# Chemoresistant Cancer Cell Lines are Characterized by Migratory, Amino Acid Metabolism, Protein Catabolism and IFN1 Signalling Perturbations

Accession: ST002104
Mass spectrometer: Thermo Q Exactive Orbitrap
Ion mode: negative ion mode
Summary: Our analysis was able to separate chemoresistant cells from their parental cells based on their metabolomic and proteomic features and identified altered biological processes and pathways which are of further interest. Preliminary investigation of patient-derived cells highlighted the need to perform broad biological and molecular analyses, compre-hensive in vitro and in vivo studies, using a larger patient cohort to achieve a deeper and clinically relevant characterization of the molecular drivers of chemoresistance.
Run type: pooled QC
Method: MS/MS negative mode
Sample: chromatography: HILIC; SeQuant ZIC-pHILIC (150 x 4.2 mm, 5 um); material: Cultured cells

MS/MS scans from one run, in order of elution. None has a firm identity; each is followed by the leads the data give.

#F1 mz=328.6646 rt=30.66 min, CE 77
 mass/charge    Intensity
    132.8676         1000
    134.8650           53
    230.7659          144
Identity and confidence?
Likely inorganic or metal-containing ion. Confidence 0.80.

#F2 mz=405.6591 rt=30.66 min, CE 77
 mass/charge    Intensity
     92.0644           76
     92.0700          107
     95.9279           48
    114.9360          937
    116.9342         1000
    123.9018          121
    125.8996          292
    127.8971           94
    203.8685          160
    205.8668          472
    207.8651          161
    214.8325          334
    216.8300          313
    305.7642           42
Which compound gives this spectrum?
Likely inorganic or metal-containing ion. Confidence 0.80.

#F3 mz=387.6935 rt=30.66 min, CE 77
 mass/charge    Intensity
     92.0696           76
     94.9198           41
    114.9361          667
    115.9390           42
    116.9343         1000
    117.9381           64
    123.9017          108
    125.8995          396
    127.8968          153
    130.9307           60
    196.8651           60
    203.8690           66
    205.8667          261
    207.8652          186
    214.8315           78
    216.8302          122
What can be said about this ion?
Likely inorganic or metal-containing ion. Confidence 0.80.

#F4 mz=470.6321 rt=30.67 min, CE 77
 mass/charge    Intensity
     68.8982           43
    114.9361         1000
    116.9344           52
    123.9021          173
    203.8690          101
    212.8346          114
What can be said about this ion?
Likely inorganic or metal-containing ion. Confidence 0.80.

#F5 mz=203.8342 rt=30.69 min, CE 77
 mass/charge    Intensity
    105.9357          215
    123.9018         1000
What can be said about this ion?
Likely inorganic or metal-containing ion. Confidence 0.80.

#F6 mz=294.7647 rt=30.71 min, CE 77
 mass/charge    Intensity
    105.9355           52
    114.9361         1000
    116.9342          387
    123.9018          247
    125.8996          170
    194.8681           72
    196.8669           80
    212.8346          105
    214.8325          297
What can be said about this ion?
Likely inorganic or metal-containing ion. Confidence 0.80.

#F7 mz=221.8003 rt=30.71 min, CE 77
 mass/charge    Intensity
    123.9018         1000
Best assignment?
Likely inorganic or metal-containing ion. Confidence 0.80.

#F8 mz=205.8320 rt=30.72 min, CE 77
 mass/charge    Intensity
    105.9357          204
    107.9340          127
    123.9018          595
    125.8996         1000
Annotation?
Likely inorganic or metal-containing ion. Confidence 0.80.

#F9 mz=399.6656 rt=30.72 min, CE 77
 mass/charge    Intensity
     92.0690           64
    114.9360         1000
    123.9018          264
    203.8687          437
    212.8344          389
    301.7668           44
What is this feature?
Likely inorganic or metal-containing ion. Confidence 0.80.

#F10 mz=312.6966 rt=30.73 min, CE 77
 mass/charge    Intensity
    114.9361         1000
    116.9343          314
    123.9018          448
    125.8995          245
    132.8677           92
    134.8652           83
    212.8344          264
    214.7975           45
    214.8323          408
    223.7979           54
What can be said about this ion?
Likely inorganic or metal-containing ion. Confidence 0.80. The spectrum may be mixed.

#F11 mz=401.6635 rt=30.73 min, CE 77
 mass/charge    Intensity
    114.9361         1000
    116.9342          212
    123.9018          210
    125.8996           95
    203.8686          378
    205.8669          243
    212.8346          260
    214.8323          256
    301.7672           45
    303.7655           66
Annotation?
Likely inorganic or metal-containing ion. Confidence 0.80.

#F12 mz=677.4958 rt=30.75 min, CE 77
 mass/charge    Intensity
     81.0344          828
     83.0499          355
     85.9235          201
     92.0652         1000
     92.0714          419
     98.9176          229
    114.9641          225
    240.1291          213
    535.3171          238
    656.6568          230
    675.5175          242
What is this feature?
Unassigned.

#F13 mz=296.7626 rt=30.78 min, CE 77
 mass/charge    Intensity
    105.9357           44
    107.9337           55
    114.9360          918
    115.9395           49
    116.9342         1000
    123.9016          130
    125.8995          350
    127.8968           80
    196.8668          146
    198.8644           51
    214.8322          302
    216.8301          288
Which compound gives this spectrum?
Likely inorganic or metal-containing ion. Confidence 0.80.

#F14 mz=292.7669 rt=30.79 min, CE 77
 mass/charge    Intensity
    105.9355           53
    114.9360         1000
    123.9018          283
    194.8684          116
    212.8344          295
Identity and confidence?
Likely inorganic or metal-containing ion. Confidence 0.80.

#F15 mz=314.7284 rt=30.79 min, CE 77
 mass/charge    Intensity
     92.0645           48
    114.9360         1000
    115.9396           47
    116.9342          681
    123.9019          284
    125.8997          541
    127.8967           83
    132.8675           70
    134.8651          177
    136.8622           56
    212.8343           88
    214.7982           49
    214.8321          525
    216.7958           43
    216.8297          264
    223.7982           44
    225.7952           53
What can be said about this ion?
Likely inorganic or metal-containing ion. Confidence 0.80.
